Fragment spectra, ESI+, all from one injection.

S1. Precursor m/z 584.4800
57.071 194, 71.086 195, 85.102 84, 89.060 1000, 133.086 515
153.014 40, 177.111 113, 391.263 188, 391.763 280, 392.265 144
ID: Fragments with one fitting formula: 89.060 C4H9O2+, 85.102 C6H13+, 71.086 C5H11+, 57.071 C4H9+. Commonly read as 89.060 (polyethylene glycol unit), though other structures fit. No confident formula. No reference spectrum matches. Eluted at 79.4 min.

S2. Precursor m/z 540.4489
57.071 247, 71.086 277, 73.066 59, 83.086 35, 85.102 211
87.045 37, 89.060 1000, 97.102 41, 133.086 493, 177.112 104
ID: [M+NH4]+ of C28H58O8; a weak lead is CCCCCCCCCCCCCCOCCOCCOCCOCCOCCOCCOCCO or something close to it. Likely class: Organooxygen compounds. Eluted at 79.3 min.
Candidates for C28H58O8 [M+NH4]+, with the chance of each: CCCCCCCCCCCCCCOCCOCCOCCOCCOCCOCCOCCO (61%); something else (39%)
Peaks: 57.071 C4H9+; 71.086 C5H11+; 73.066 C4H9O+; 85.102 C6H13+; 97.102 C7H13+

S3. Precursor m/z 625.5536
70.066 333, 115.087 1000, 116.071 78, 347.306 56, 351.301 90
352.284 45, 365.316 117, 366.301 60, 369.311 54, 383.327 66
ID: [M+H]+ of C37H72N2O5; a weak lead is CCCCCCCCCCCCCCCC(=O)OC(CCCCCCCCCCCCC)CC(=O)NC(CCCN)C(=O)O or something close to it. Eluted at 79.2 min.
Candidates for C37H72N2O5 [M+H]+, with the chance of each: CCCCCCCCCCCCCCCC(=O)OC(CCCCCCCCCCCCC)CC(=O)NC(CCCN)C(=O)O (42%); CCCCCCCCCCCCCCCC(=O)OC(CCCCCCCC)CCCCCCC(=O)NC(CCCN)C(=O)O (4%); something else (54%)
Peaks: 70.066 C4H8N+; 115.087 C5H11N2O+; 116.071 C5H10NO2+

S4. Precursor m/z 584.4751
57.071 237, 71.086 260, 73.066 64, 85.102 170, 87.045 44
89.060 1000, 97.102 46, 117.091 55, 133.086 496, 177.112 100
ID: [M+NH4]+ of C30H62O9; a weak lead is CCCCCCCCCCCCCCOCCOCCOCCOCCOCCOCCOCCOCCO or something close to it. Eluted at 79.3 min.
Candidates for C30H62O9 [M+NH4]+, with the chance of each: CCCCCCCCCCCCCCOCCOCCOCCOCCOCCOCCOCCOCCO (61%); something else (39%)
Peaks: 57.071 C4H9+; 71.086 C5H11+; 73.066 C4H9O+; 85.102 C6H13+; 87.045 C4H7O2+; 89.060 C4H9O2+; 97.102 C7H13+; 117.091 C6H13O2+; 133.086 C6H13O3+; 177.112 C8H17O4+

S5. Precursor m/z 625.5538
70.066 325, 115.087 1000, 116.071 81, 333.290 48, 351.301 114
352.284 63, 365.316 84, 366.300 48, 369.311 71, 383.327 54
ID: [M+H]+ of C37H72N2O5; a weak lead is CCCCCCCCCCCCCCCC(=O)OC(CCCCCCCCCCCCC)CC(=O)NC(CCCN)C(=O)O or something close to it. Likely class: Carboxylic acids and derivatives. Eluted at 79.3 min.
Candidates for C37H72N2O5 [M+H]+, with the chance of each: CCCCCCCCCCCCCCCC(=O)OC(CCCCCCCCCCCCC)CC(=O)NC(CCCN)C(=O)O (42%); CCCCCCCCCCCCCCCC(=O)OC(CCCCCCCC)CCCCCCC(=O)NC(CCCN)C(=O)O (4%); something else (54%)
Peaks: 70.066 C4H8N+; 115.087 C5H11N2O+; 116.071 C5H10NO2+

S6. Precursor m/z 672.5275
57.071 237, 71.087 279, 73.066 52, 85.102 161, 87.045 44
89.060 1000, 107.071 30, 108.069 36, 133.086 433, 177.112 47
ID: [M+NH4]+ of C34H70O11; a weak lead is CCCCCCCCCCCCCCOCCOCCOCCOCCOCCOCCOCCOCCOCCOCCO or something close to it. Eluted at 79.2 min.
Candidates for C34H70O11 [M+NH4]+, with the chance of each: CCCCCCCCCCCCCCOCCOCCOCCOCCOCCOCCOCCOCCOCCOCCO (60%); something else (40%)
Peaks: 57.071 C4H9+; 71.087 C5H11+; 73.066 C4H9O+; 85.102 C6H13+; 87.045 C4H7O2+; 89.060 C4H9O2+; 133.086 C6H13O3+; 177.112 C8H17O4+

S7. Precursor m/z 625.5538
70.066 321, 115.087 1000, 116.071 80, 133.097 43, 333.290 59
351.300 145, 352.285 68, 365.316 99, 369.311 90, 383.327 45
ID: [M+H]+ of C37H72N2O5; a weak lead is CCCCCCCCCCCCCCCC(=O)OC(CCCCCCCCCCCCC)CC(=O)NC(CCCN)C(=O)O or something close to it. Eluted at 79.3 min.
Candidates for C37H72N2O5 [M+H]+, with the chance of each: CCCCCCCCCCCCCCCC(=O)OC(CCCCCCCCCCCCC)CC(=O)NC(CCCN)C(=O)O (42%); CCCCCCCCCCCCCCCC(=O)OC(CCCCCCCC)CCCCCCC(=O)NC(CCCN)C(=O)O (4%); something else (54%)
Peaks: 70.066 C4H8N+; 115.087 C5H11N2O+; 116.071 C5H10NO2+; 133.097 C5H13N2O2+

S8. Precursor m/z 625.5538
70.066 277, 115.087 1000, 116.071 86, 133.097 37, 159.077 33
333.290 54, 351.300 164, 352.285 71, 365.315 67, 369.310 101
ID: [M+H]+ of C37H72N2O5; a weak lead is CCCCCCCCCCCCCCCC(=O)OC(CCCCCCCCCCCCC)CC(=O)NC(CCCN)C(=O)O or something close to it. Likely class: Carboxylic acids and derivatives. Eluted at 79.4 min.
Candidates for C37H72N2O5 [M+H]+, with the chance of each: CCCCCCCCCCCCCCCC(=O)OC(CCCCCCCCCCCCC)CC(=O)NC(CCCN)C(=O)O (42%); CCCCCCCCCCCCCCCC(=O)OC(CCCCCCCC)CCCCCCC(=O)NC(CCCN)C(=O)O (4%); something else (54%)
Peaks: 70.066 C4H8N+; 115.087 C5H11N2O+; 116.071 C5H10NO2+

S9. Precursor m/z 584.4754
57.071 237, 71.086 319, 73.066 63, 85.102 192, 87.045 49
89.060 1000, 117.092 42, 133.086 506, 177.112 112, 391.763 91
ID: [M+NH4]+ of C30H62O9; a weak lead is CCCCCCCCCCCCCCOCCOCCOCCOCCOCCOCCOCCOCCO or something close to it. Eluted at 79.3 min.
Candidates for C30H62O9 [M+NH4]+, with the chance of each: CCCCCCCCCCCCCCOCCOCCOCCOCCOCCOCCOCCOCCO (61%); something else (39%)
Peaks: 57.071 C4H9+; 71.086 C5H11+; 73.066 C4H9O+; 85.102 C6H13+; 87.045 C4H7O2+; 89.060 C4H9O2+; 117.092 C6H13O2+; 133.086 C6H13O3+; 177.112 C8H17O4+

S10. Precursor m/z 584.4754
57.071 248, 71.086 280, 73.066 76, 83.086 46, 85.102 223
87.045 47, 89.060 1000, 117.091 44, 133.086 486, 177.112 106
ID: [M+NH4]+ of C30H62O9; a weak lead is CCCCCCCCCCCCCCOCCOCCOCCOCCOCCOCCOCCOCCO or something close to it. Eluted at 79.3 min.
Candidates for C30H62O9 [M+NH4]+, with the chance of each: CCCCCCCCCCCCCCOCCOCCOCCOCCOCCOCCOCCOCCO (61%); something else (39%)
Peaks: 57.071 C4H9+; 71.086 C5H11+; 73.066 C4H9O+; 83.086 C6H11+; 85.102 C6H13+; 87.045 C4H7O2+; 89.060 C4H9O2+; 117.091 C6H13O2+; 133.086 C6H13O3+

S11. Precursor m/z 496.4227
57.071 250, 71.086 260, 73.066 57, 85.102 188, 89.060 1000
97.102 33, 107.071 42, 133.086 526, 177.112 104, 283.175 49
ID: [M+NH4]+ of C26H54O7; a weak lead is 3,6,9,12,15,18-Hexaoxadotriacontan-1-ol, CCCCCCCCCCCCCCOCCOCCOCCOCCOCCOCCO or something close to it. Likely class: Organooxygen compounds. Eluted at 79.3 min.
Candidates for C26H54O7 [M+NH4]+, with the chance of each: 3,6,9,12,15,18-Hexaoxadotriacontan-1-ol, CCCCCCCCCCCCCCOCCOCCOCCOCCOCCOCCO (59%); something else (41%)
Peaks: 57.071 C4H9+; 71.086 C5H11+; 73.066 C4H9O+; 85.102 C6H13+; 107.071 C4H11O3+

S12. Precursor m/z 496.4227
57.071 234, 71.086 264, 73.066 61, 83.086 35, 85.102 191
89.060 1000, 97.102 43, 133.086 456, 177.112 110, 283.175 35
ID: [M+NH4]+ of C26H54O7; a weak lead is 3,6,9,12,15,18-Hexaoxadotriacontan-1-ol, CCCCCCCCCCCCCCOCCOCCOCCOCCOCCOCCO or something close to it. Likely class: Organooxygen compounds. Eluted at 79.4 min.
Candidates for C26H54O7 [M+NH4]+, with the chance of each: 3,6,9,12,15,18-Hexaoxadotriacontan-1-ol, CCCCCCCCCCCCCCOCCOCCOCCOCCOCCOCCO (59%); something else (41%)
Peaks: 57.071 C4H9+; 71.086 C5H11+; 73.066 C4H9O+; 85.102 C6H13+; 97.102 C7H13+

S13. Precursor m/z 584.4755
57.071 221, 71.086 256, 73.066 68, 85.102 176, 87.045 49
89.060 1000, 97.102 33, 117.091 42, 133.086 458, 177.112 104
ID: [M+NH4]+ of C30H62O9; a weak lead is CCCCCCCCCCCCCCOCCOCCOCCOCCOCCOCCOCCOCCO or something close to it. Eluted at 79.2 min.
Candidates for C30H62O9 [M+NH4]+, with the chance of each: CCCCCCCCCCCCCCOCCOCCOCCOCCOCCOCCOCCOCCO (61%); something else (39%)
Peaks: 57.071 C4H9+; 71.086 C5H11+; 73.066 C4H9O+; 85.102 C6H13+; 87.045 C4H7O2+; 89.060 C4H9O2+; 117.091 C6H13O2+; 133.086 C6H13O3+; 177.112 C8H17O4+

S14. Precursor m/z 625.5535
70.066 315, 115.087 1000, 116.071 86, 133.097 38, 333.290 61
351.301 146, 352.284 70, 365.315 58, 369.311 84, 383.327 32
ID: [M+H]+ of C37H72N2O5; a weak lead is CCCCCCCCCCCCCCCC(=O)OC(CCCCCCCCCCCCC)CC(=O)NC(CCCN)C(=O)O or something close to it. Eluted at 79.3 min.
Candidates for C37H72N2O5 [M+H]+, with the chance of each: CCCCCCCCCCCCCCCC(=O)OC(CCCCCCCCCCCCC)CC(=O)NC(CCCN)C(=O)O (42%); CCCCCCCCCCCCCCCC(=O)OC(CCCCCCCC)CCCCCCC(=O)NC(CCCN)C(=O)O (4%); something else (54%)
Peaks: 70.066 C4H8N+; 115.087 C5H11N2O+; 116.071 C5H10NO2+

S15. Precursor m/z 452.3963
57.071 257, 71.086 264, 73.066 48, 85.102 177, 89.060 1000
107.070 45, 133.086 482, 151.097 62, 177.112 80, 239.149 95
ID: [M+NH4]+ of C24H50O6; a weak lead is CCCCCCCCCCCCCCOCCOCCOCCOCCOCCO or something close to it. Likely class: Organooxygen compounds. Eluted at 79.4 min.
Candidates for C24H50O6 [M+NH4]+, with the chance of each: CCCCCCCCCCCCCCOCCOCCOCCOCCOCCO (55%); something else (45%)
Peaks: 57.071 C4H9+; 71.086 C5H11+; 73.066 C4H9O+; 85.102 C6H13+; 107.070 C4H11O3+; 151.097 C6H15O4+

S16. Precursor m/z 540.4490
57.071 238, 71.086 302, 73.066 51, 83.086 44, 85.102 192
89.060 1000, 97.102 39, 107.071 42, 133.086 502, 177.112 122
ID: [M+NH4]+ of C28H58O8; a weak lead is CCCCCCCCCCCCCCOCCOCCOCCOCCOCCOCCOCCO or something close to it. Likely class: Organooxygen compounds. Eluted at 79.4 min.
Candidates for C28H58O8 [M+NH4]+, with the chance of each: CCCCCCCCCCCCCCOCCOCCOCCOCCOCCOCCOCCO (61%); something else (39%)
Peaks: 57.071 C4H9+; 71.086 C5H11+; 73.066 C4H9O+; 83.086 C6H11+; 85.102 C6H13+; 107.071 C4H11O3+

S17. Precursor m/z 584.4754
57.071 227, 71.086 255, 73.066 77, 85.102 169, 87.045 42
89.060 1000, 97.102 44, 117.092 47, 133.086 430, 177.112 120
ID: [M+NH4]+ of C30H62O9; a weak lead is CCCCCCCCCCCCCCOCCOCCOCCOCCOCCOCCOCCOCCO or something close to it. Eluted at 79.3 min.
Candidates for C30H62O9 [M+NH4]+, with the chance of each: CCCCCCCCCCCCCCOCCOCCOCCOCCOCCOCCOCCOCCO (61%); something else (39%)
Peaks: 57.071 C4H9+; 71.086 C5H11+; 73.066 C4H9O+; 85.102 C6H13+; 87.045 C4H7O2+; 89.060 C4H9O2+; 97.102 C7H13+; 117.092 C6H13O2+; 133.086 C6H13O3+; 177.112 C8H17O4+

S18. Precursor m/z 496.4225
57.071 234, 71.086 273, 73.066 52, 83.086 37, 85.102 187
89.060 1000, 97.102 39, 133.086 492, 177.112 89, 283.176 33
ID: [M+NH4]+ of C26H54O7; a weak lead is 3,6,9,12,15,18-Hexaoxadotriacontan-1-ol, CCCCCCCCCCCCCCOCCOCCOCCOCCOCCOCCO or something close to it. Eluted at 79.3 min.
Candidates for C26H54O7 [M+NH4]+, with the chance of each: 3,6,9,12,15,18-Hexaoxadotriacontan-1-ol, CCCCCCCCCCCCCCOCCOCCOCCOCCOCCOCCO (59%); something else (41%)
Peaks: 57.071 C4H9+; 71.086 C5H11+; 73.066 C4H9O+; 85.102 C6H13+

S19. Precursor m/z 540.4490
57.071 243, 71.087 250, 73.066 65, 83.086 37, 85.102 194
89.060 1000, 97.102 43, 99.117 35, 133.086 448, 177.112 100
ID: [M+NH4]+ of C28H58O8; a weak lead is CCCCCCCCCCCCCCOCCOCCOCCOCCOCCOCCOCCO or something close to it. Likely class: Organooxygen compounds. Eluted at 79.4 min.
Candidates for C28H58O8 [M+NH4]+, with the chance of each: CCCCCCCCCCCCCCOCCOCCOCCOCCOCCOCCOCCO (61%); something else (39%)
Peaks: 57.071 C4H9+; 71.087 C5H11+; 73.066 C4H9O+; 85.102 C6H13+; 97.102 C7H13+

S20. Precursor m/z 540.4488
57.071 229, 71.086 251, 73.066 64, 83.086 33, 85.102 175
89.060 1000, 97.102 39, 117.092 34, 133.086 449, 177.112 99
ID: [M+NH4]+ of C28H58O8; a weak lead is CCCCCCCCCCCCCCOCCOCCOCCOCCOCCOCCOCCO or something close to it. Likely class: Organooxygen compounds. Eluted at 79.3 min.
Candidates for C28H58O8 [M+NH4]+, with the chance of each: CCCCCCCCCCCCCCOCCOCCOCCOCCOCCOCCOCCO (61%); something else (39%)
Peaks: 57.071 C4H9+; 71.086 C5H11+; 73.066 C4H9O+; 85.102 C6H13+

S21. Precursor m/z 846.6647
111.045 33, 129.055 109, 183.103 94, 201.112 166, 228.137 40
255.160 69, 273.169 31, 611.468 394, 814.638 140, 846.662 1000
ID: Precursor loses CH4O to 814.638. Fragments with one fitting formula: 129.055 C6H9O3+, 111.045 C6H7O2+. No confident formula. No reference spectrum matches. Eluted at 79.4 min.

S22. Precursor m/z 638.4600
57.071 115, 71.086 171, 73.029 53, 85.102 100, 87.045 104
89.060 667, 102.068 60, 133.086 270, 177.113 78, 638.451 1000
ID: Fragments with one fitting formula: 89.060 C4H9O2+, 87.045 C4H7O2+, 85.102 C6H13+, 73.029 C3H5O2+, 71.086 C5H11+, 57.071 C4H9+. Commonly read as 89.060 (polyethylene glycol unit), though other structures fit. No confident formula. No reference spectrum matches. Eluted at 79.2 min.

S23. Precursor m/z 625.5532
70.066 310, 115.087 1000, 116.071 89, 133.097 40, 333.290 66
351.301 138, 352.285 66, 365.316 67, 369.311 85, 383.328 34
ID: [M+H]+ of C37H72N2O5; a weak lead is CCCCCCCCCCCCCCCC(=O)OC(CCCCCCCCCCCCC)CC(=O)NC(CCCN)C(=O)O or something close to it. Likely class: Carboxylic acids and derivatives. Eluted at 79.3 min.
Candidates for C37H72N2O5 [M+H]+, with the chance of each: CCCCCCCCCCCCCCCC(=O)OC(CCCCCCCCCCCCC)CC(=O)NC(CCCN)C(=O)O (42%); CCCCCCCCCCCCCCCC(=O)OC(CCCCCCCC)CCCCCCC(=O)NC(CCCN)C(=O)O (4%); something else (54%)
Peaks: 70.066 C4H8N+; 115.087 C5H11N2O+; 116.071 C5H10NO2+; 133.097 C5H13N2O2+

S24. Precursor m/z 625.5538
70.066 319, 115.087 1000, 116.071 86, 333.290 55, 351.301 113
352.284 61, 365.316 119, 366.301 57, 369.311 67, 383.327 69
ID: [M+H]+ of C37H72N2O5; a weak lead is CCCCCCCCCCCCCCCC(=O)OC(CCCCCCCCCCCCC)CC(=O)NC(CCCN)C(=O)O or something close to it. Likely class: Carboxylic acids and derivatives. Eluted at 79.2 min.
Candidates for C37H72N2O5 [M+H]+, with the chance of each: CCCCCCCCCCCCCCCC(=O)OC(CCCCCCCCCCCCC)CC(=O)NC(CCCN)C(=O)O (42%); CCCCCCCCCCCCCCCC(=O)OC(CCCCCCCC)CCCCCCC(=O)NC(CCCN)C(=O)O (4%); something else (54%)
Peaks: 70.066 C4H8N+; 115.087 C5H11N2O+; 116.071 C5H10NO2+

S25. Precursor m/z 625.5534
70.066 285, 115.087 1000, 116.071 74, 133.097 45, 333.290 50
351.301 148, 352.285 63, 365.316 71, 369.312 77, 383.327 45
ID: [M+H]+ of C37H72N2O5; a weak lead is CCCCCCCCCCCCCCCC(=O)OC(CCCCCCCCCCCCC)CC(=O)NC(CCCN)C(=O)O or something close to it. Eluted at 79.3 min.
Candidates for C37H72N2O5 [M+H]+, with the chance of each: CCCCCCCCCCCCCCCC(=O)OC(CCCCCCCCCCCCC)CC(=O)NC(CCCN)C(=O)O (42%); CCCCCCCCCCCCCCCC(=O)OC(CCCCCCCC)CCCCCCC(=O)NC(CCCN)C(=O)O (4%); something else (54%)
Peaks: 70.066 C4H8N+; 115.087 C5H11N2O+; 116.071 C5H10NO2+; 133.097 C5H13N2O2+; 369.312 C21H41N2O3+

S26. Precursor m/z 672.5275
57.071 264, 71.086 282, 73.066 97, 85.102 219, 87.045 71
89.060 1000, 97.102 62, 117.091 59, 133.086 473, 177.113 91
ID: [M+NH4]+ of C34H70O11; a weak lead is CCCCCCCCCCCCCCOCCOCCOCCOCCOCCOCCOCCOCCOCCOCCO or something close to it. Likely class: Organooxygen compounds. Eluted at 79.2 min.
Candidates for C34H70O11 [M+NH4]+, with the chance of each: CCCCCCCCCCCCCCOCCOCCOCCOCCOCCOCCOCCOCCOCCOCCO (60%); something else (40%)
Peaks: 57.071 C4H9+; 71.086 C5H11+; 73.066 C4H9O+; 85.102 C6H13+; 87.045 C4H7O2+; 89.060 C4H9O2+; 97.102 C7H13+; 117.091 C6H13O2+; 133.086 C6H13O3+; 177.113 C8H17O4+

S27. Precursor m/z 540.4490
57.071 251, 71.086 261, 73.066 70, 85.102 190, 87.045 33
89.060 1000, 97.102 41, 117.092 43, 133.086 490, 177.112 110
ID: [M+NH4]+ of C28H58O8; a weak lead is CCCCCCCCCCCCCCOCCOCCOCCOCCOCCOCCOCCO or something close to it. Likely class: Organooxygen compounds. Eluted at 79.3 min.
Candidates for C28H58O8 [M+NH4]+, with the chance of each: CCCCCCCCCCCCCCOCCOCCOCCOCCOCCOCCOCCO (61%); something else (39%)
Peaks: 57.071 C4H9+; 71.086 C5H11+; 73.066 C4H9O+; 85.102 C6H13+; 97.102 C7H13+; 117.092 C6H13O2+

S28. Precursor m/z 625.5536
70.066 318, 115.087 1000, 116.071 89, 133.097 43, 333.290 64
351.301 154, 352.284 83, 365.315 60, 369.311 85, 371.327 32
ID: [M+H]+ of C37H72N2O5; a weak lead is CCCCCCCCCCCCCCCC(=O)OC(CCCCCCCCCCCCC)CC(=O)NC(CCCN)C(=O)O or something close to it. Likely class: Carboxylic acids and derivatives. Eluted at 79.4 min.
Candidates for C37H72N2O5 [M+H]+, with the chance of each: CCCCCCCCCCCCCCCC(=O)OC(CCCCCCCCCCCCC)CC(=O)NC(CCCN)C(=O)O (42%); CCCCCCCCCCCCCCCC(=O)OC(CCCCCCCC)CCCCCCC(=O)NC(CCCN)C(=O)O (4%); something else (54%)
Peaks: 70.066 C4H8N+; 115.087 C5H11N2O+; 116.071 C5H10NO2+; 133.097 C5H13N2O2+

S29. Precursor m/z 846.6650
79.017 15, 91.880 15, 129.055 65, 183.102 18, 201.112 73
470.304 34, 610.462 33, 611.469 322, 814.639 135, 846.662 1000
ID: Precursor loses CH4O to 814.639. Fragments with one fitting formula: 129.055 C6H9O3+. No confident formula. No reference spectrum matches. Eluted at 79.4 min.

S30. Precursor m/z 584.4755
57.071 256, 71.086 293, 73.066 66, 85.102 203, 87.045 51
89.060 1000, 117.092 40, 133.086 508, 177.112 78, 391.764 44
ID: [M+NH4]+ of C30H62O9; a weak lead is CCCCCCCCCCCCCCOCCOCCOCCOCCOCCOCCOCCOCCO or something close to it. Eluted at 79.2 min.
Candidates for C30H62O9 [M+NH4]+, with the chance of each: CCCCCCCCCCCCCCOCCOCCOCCOCCOCCOCCOCCOCCO (61%); something else (39%)
Peaks: 57.071 C4H9+; 71.086 C5H11+; 73.066 C4H9O+; 85.102 C6H13+; 87.045 C4H7O2+; 89.060 C4H9O2+; 133.086 C6H13O3+; 177.112 C8H17O4+

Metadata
Species: Streptomyces coelicolor
Mass spectrometer: Diones UltiMate 3000
Preparation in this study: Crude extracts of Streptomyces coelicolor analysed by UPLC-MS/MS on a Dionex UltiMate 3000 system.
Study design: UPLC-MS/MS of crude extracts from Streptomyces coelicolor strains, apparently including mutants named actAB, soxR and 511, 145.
Title: Streptomyces data August 2019
Accession: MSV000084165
